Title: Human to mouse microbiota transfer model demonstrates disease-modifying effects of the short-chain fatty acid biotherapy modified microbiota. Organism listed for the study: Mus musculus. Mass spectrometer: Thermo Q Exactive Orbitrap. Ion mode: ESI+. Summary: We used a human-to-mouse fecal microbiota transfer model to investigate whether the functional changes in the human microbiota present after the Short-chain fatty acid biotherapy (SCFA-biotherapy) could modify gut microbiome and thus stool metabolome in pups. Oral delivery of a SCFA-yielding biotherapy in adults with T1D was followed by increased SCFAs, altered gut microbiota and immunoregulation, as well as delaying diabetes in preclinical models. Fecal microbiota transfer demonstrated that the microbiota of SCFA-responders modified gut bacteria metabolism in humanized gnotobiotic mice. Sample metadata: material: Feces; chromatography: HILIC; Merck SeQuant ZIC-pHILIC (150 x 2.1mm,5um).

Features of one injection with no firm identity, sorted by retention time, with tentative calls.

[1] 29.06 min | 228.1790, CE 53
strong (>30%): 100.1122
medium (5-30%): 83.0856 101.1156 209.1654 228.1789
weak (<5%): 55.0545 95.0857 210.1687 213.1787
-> [M+H]+ of C12H22N2O2; best candidate, uncertain: 1,8-diazacyclotetradecane-2,7-dione, O=C1CCCCC(=O)NCCCCCCN1. What was isolated is the M+1 isotope of that ion.

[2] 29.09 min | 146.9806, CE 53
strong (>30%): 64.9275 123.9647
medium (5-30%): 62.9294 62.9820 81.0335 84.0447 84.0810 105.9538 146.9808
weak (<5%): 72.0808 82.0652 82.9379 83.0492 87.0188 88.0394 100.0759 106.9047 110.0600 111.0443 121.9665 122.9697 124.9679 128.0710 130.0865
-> Reads as inorganic or metal-containing ion.

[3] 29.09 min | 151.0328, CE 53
strong (>30%): 151.0329 [C7H7N2S+ (precursor)]
medium (5-30%): 59.0495 65.0389 [C5H5+ loss of C2H2N2S] 80.0496 [C5H6N+ loss of C2HNS] 109.0109 [C6H5S+ loss of CH2N2] 124.0218 [C6H6NS+ loss of HCN] 132.1022
weak (<5%): 70.0653 73.0650 79.0544 [C6H7+ loss of CN2S] 88.0394 88.0759 89.0597 91.0545 [C7H7+ loss of N2S] 92.0410 92.0495 [C6H6N+ loss of CHNS] 93.0700 94.0653 95.0356 95.0496 106.0653 107.0862 108.9042 118.0530 [C7H6N2+•] 121.0649 122.0603 124.0763 134.0606
-> [M+H]+ of C7H6N2S; best candidate, uncertain: 2-Aminobenzothiazole, Nc1nc2ccccc2s1.
Structure candidates for C7H6N2S [M+H]+, most likely first: 2-Aminobenzothiazole, Nc1nc2ccccc2s1 (69%); other (31%)

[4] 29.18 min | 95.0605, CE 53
strong (>30%): 95.0605 [C5H7N2+ (precursor)]
medium (5-30%): 54.0341 [C3H4N+ loss of C2H3N] 68.0497 [C4H6N+ loss of HCN]
weak (<5%): 92.0442
-> Likely formula C5H6N2 ([M+H]+, ion C5H7N2+).
Structure candidates for C5H6N2 [M+H]+, most likely first: 2-methylpyrazine, Cc1cnccn1 (41%); 1-Vinylimidazole, C=Cn1ccnc1 (8%); 1-methyl-2H-azete-3-carbonitrile, CN1C=C(C#N)C1 (5%); other (46%)

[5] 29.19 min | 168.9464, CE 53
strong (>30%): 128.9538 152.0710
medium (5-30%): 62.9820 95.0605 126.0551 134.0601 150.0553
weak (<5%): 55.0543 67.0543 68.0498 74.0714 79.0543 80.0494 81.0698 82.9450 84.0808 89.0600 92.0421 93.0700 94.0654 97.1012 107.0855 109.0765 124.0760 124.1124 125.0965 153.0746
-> Unknown. The spectrum may be mixed.

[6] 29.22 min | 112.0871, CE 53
strong (>30%): 95.0606 [C5H7N2+ loss of NH3]
medium (5-30%): 68.0497 [C4H6N+ loss of CH4N2] 83.0605 [C4H7N2+ loss of CH3N] 96.0637 112.0871 [C5H10N3+ (precursor)]
weak (<5%): 70.0654
-> [M+H]+ of C5H9N3; best candidate, uncertain: Histamine, NCCc1c[nH]cn1. Class: Organonitrogen compounds.
Structure candidates for C5H9N3 [M+H]+, most likely first: Histamine, NCCc1c[nH]cn1 (60%); other (40%)

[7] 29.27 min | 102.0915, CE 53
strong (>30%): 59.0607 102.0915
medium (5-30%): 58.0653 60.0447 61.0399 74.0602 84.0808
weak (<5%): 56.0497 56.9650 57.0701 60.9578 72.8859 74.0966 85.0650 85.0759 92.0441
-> Composition C5H12NO+; not identified further.

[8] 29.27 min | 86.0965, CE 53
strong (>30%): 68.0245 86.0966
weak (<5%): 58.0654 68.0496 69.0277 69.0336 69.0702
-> Composition C5H12N+; not identified further. The spectrum may be mixed.

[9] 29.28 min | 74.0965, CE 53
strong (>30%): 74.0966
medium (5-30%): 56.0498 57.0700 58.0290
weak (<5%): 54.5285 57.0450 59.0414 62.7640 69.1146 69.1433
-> Best ion formula, uncertain: C4H12N+.

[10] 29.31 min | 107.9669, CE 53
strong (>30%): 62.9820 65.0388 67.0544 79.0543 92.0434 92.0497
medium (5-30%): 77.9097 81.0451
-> Not annotated.

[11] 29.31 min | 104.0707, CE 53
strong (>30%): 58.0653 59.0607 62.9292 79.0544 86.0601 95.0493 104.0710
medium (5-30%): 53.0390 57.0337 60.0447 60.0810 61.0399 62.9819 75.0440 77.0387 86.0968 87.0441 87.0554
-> Likely formula C4H9NO2 ([M+H]+, ion C4H10NO2+). Some main peaks are unassigned, so the spectrum may be mixed.

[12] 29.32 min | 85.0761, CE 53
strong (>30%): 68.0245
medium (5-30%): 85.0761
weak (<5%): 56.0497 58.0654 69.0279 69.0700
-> Likely formula C4H8N2 ([M+H]+, ion C4H9N2+).

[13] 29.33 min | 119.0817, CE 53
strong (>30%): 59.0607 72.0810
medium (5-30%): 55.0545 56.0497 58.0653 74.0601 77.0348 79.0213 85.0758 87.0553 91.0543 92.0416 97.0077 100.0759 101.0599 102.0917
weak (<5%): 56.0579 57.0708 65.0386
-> Composition C4H11N2O2+; not identified further.

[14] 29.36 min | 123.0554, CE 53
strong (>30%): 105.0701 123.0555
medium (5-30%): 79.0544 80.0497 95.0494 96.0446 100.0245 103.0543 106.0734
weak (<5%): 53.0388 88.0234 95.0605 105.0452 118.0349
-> Likely formula C6H6N2O ([M+H]+, ion C6H7N2O+). Some main peaks are unassigned, so the spectrum may be mixed. The spectrum may be mixed.

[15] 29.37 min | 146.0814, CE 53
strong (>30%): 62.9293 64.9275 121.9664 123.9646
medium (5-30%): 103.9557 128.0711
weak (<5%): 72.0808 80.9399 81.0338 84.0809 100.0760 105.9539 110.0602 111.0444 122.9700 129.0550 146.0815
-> Best ion formula, uncertain: C6H12NO3+. This spectrum alone may not be enough to confirm it. Some main peaks are unassigned, so the spectrum may be mixed.

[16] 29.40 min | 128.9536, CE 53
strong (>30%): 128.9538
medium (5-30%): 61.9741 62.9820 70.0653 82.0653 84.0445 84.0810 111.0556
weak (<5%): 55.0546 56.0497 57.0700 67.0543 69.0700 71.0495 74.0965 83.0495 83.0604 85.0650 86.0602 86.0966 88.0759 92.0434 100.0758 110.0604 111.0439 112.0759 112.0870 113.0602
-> Unknown.

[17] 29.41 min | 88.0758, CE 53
strong (>30%): 72.0446 [C3H6NO+ loss of CH4] 88.0759 [C4H10NO+ (precursor)]
medium (5-30%): 60.0447 [C2H6NO+ loss of C2H4] 70.0654 [C4H8N+ loss of H2O]
weak (<5%): 56.0860 72.0812
-> Best ion formula, uncertain: C4H10NO+. This spectrum alone may not be enough to confirm it.

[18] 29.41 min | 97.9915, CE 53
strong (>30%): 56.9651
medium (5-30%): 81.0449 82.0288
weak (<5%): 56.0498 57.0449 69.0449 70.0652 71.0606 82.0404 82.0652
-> No annotation.

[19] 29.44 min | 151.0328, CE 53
strong (>30%): 151.0329 [C7H7N2S+ (precursor)]
medium (5-30%): 65.0388 [C5H5+ loss of C2H2N2S] 109.0109 [C6H5S+ loss of CH2N2] 124.0219 [C6H6NS+ loss of HCN]
weak (<5%): 59.0494 66.0421 68.9794 70.0651 79.0543 [C6H7+ loss of CN2S] 80.0497 [C5H6N+ loss of C2HNS] 88.0394 88.0756 89.0598 91.0420 91.0544 92.0496 [C6H6N+ loss of CHNS] 93.0702 94.0652 95.0492 107.0493 107.0858 110.0141 118.0527 122.0604 125.0252 132.1023 134.0604
-> [M+H]+ of C7H6N2S; best candidate, uncertain: 2-Aminobenzothiazole, Nc1nc2ccccc2s1.
Structure candidates for C7H6N2S [M+H]+, most likely first: 2-Aminobenzothiazole, Nc1nc2ccccc2s1 (69%); other (31%)
